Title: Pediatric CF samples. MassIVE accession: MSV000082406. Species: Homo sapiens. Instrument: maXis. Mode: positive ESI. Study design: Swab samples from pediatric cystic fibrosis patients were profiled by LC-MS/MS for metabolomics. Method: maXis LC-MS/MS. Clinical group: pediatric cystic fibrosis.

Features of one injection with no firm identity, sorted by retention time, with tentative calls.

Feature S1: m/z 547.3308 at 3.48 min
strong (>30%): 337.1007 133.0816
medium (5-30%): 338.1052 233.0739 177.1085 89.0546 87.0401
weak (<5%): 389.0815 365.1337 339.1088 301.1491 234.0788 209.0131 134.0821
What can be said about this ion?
Tentative composition C24H51O13+. Another ion of the same compound would help confirm this.

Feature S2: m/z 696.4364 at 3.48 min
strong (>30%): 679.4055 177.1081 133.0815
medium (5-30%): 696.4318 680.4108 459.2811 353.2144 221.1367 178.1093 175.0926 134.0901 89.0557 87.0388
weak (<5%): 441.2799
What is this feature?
Tentative composition C30H66NO16+. This scan alone may not settle the call. Much of the strong signal is not assigned to this ion.

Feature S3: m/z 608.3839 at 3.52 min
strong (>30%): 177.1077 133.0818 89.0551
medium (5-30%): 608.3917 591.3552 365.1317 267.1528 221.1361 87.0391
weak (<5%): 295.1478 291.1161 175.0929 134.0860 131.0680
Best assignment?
Ion formula C26H58NO14+; adduct and structure open. This scan alone may not settle the call. Much of the strong signal is not assigned to this ion.

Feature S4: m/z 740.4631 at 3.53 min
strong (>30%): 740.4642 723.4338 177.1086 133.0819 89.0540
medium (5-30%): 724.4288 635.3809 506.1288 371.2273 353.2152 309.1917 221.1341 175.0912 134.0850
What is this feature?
Tentative composition C32H70NO17+. Much of the strong signal is not assigned to this ion.

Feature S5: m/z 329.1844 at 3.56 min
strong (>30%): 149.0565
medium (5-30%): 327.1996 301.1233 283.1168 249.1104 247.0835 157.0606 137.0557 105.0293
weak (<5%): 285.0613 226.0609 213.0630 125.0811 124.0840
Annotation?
Tentative composition C19H25N2O3+. Much of the strong signal is not assigned to this ion.

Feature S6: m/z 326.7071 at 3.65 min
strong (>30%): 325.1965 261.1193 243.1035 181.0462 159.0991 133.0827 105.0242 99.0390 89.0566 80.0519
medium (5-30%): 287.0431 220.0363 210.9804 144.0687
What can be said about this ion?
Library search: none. Formula: undetermined.

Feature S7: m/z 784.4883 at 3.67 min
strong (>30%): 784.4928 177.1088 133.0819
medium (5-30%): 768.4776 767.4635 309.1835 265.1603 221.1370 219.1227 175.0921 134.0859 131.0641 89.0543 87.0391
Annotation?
Tentative composition C34H74NO18+. This scan alone may not settle the call. Much of the strong signal is not assigned to this ion.

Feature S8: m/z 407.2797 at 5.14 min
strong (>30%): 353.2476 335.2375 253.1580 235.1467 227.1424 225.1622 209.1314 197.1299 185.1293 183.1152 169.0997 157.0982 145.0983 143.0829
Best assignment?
[M+H]+ of C24H38O5; a weak lead is 7-Ketodeoxycholic acid, CC(CCC(=O)O)C1CCC2C3C(=O)CC4CC(O)CCC4(C)C3CC(O)C12C or something close to it. Much of the strong signal is not assigned to this ion.

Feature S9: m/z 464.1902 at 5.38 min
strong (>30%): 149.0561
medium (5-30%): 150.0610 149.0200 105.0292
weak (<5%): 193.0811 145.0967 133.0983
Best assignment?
Ion formula C23H30NO9+; adduct and structure open. This scan alone may not settle the call. Much of the strong signal is not assigned to this ion.

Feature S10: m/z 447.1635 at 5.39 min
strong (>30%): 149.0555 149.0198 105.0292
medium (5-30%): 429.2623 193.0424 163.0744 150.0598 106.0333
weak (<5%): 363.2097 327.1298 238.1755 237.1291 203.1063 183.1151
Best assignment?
Tentative composition C23H27O9+. Another ion of the same compound would help confirm this. Much of the strong signal is not assigned to this ion.

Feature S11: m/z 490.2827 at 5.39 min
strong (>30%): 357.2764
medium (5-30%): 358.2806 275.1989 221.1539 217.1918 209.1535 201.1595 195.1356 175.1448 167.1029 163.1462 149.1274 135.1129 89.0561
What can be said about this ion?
Ion C24H44NO7S+, likely [M+NH4]+ of C24H40O7S; structure open. Much of the strong signal is not assigned to this ion.

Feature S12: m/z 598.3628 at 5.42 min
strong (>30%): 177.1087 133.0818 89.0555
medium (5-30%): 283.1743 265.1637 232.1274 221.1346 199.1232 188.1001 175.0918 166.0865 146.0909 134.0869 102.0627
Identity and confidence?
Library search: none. Formula: undetermined. By mass alone: 166.0865 C9H12NO2+.

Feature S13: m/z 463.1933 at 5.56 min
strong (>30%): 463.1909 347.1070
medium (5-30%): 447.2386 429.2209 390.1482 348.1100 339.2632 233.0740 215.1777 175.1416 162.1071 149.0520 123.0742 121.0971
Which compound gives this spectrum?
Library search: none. Formula: undetermined. By mass alone: 121.0971 C4H13N2O2+.

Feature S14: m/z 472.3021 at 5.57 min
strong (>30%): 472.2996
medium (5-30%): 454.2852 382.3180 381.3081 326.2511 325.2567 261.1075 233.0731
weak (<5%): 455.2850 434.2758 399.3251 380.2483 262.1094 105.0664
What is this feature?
Ion formula C26H43NNaO5+; adduct and structure open. Another ion of the same compound would help confirm this.

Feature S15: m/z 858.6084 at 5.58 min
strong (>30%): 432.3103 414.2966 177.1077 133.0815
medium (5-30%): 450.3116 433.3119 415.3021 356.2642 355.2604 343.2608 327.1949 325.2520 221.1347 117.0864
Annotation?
Tentative composition C50H84NO10+. Another ion of the same compound would help confirm this.
Peak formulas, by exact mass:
- 325.2520: C23H33O+
- 327.1949: C21H27O3+
- 343.2608: C23H35O2+
- 355.2604: C24H35O2+
- 432.3103: C26H42NO4+
- 450.3116: C30H42O3+•

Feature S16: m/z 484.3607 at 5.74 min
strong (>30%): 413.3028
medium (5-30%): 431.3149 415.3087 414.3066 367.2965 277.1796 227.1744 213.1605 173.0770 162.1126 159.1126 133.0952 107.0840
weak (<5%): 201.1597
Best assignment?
[M+NH4]+ of C27H46O6; a weak lead is CC(CCC(O)C(C)C(=O)O)C1CCC2C3C(O)CC4CC(O)CCC4(C)C3CC(O)C12C or something close to it. Likely class: Steroids and steroid derivatives.
Peak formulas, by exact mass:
- 162.1126: C7H16NO3+
- 413.3028: C27H41O3+
- 431.3149: C27H43O4+
Candidates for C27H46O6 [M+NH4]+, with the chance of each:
- CC(CCC(O)C(C)C(=O)O)C1CCC2C3C(O)CC4CC(O)CCC4(C)C3CC(O)C12C (20%)
- CC(CCCC(CO)C(=O)O)C1CCC2C3C(O)CC4CC(O)CCC4(C)C3CC(O)C12C (19%)
- CC(CC(O)CC(C)C1CCC2C3C(O)CC4CC(O)CCC4(C)C3CC(O)C12C)C(=O)O (8%)
- CC(CCC(O)C(C)C1CCC2C3C(O)CC4CC(O)CCC4(C)C3CC(O)C12C)C(=O)O (4%)
- not listed (49%)

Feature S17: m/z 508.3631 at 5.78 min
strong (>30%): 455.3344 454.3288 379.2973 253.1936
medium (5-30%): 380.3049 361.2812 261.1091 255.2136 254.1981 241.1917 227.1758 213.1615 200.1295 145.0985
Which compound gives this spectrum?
Tentative composition C29H50NO6+. This scan alone may not settle the call.
Peak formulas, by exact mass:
- 253.1936: C19H25+
- 379.2973: C27H39O+
- 380.3049: C27H40O+•
- 454.3288: C29H44NO3+

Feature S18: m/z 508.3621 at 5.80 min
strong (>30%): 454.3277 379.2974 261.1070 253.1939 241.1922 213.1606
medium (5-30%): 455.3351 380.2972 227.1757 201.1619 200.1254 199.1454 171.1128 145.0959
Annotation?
Tentative composition C29H50NO6+. This scan alone may not settle the call. Much of the strong signal is not assigned to this ion.

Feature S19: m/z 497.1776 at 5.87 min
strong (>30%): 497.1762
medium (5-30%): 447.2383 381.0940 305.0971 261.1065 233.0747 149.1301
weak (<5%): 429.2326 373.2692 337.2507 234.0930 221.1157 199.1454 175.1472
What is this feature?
Tentative composition C25H30NaO9+. This scan alone may not settle the call.

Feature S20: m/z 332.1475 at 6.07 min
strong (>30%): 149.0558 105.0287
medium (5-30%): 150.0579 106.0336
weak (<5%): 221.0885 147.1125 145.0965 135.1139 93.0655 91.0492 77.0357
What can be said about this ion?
Ion formula C18H22NO5+; adduct and structure open. This scan alone may not settle the call. Much of the strong signal is not assigned to this ion.

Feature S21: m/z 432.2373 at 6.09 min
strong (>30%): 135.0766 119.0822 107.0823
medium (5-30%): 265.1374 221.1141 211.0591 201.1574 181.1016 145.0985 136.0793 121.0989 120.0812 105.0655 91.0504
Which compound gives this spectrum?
Ion formula C24H34NO6+; adduct and structure open. This scan alone may not settle the call. Much of the strong signal is not assigned to this ion.

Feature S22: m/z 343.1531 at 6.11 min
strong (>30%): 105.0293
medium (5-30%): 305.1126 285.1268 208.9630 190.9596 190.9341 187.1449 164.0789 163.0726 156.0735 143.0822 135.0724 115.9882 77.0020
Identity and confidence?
Tentative composition C20H23O5+. Much of the strong signal is not assigned to this ion.

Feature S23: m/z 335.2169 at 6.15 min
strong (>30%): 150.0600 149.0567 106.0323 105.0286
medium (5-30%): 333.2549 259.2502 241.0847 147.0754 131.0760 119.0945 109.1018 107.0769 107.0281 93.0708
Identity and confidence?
Tentative composition C18H32NaO4+. This scan alone may not settle the call. Much of the strong signal is not assigned to this ion.

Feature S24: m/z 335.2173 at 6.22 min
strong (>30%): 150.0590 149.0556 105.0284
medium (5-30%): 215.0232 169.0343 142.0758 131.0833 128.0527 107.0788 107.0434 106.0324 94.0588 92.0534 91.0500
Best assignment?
Tentative composition C18H32NaO4+. Another ion of the same compound would help confirm this. Much of the strong signal is not assigned to this ion.

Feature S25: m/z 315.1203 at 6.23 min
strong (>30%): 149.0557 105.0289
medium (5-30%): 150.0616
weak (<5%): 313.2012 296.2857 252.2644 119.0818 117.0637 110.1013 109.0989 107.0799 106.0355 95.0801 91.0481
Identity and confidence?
Ion formula C18H19O5+; adduct and structure open. This scan alone may not settle the call. Much of the strong signal is not assigned to this ion.

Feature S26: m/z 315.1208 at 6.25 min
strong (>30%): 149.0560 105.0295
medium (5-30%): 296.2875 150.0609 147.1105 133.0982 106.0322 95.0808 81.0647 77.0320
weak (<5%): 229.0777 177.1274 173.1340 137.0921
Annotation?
Ion formula C18H19O5+; adduct and structure open. Much of the strong signal is not assigned to this ion.

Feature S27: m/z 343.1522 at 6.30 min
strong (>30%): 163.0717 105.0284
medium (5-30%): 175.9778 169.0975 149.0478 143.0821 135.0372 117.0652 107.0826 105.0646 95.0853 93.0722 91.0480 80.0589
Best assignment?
Ion formula C20H23O5+; adduct and structure open. Much of the strong signal is not assigned to this ion.

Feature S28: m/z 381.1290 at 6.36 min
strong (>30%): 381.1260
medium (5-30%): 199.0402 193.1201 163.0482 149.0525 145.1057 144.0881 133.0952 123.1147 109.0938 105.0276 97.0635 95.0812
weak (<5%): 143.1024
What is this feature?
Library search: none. Formula: undetermined.

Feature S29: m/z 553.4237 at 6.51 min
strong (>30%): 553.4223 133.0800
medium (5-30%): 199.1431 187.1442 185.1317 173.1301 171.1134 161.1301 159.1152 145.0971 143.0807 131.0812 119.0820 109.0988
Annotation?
Tentative composition C36H57O4+. This scan alone may not settle the call. Much of the strong signal is not assigned to this ion.
